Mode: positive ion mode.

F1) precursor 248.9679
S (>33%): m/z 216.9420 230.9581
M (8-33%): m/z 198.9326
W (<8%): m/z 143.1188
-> Likely inorganic or metal-containing ion. (p = 0.80). Eluted at 22 s.

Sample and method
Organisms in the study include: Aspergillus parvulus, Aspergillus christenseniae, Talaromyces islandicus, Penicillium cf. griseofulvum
Mass spectrometer: 6545 Q-TOF LC/MS
Project: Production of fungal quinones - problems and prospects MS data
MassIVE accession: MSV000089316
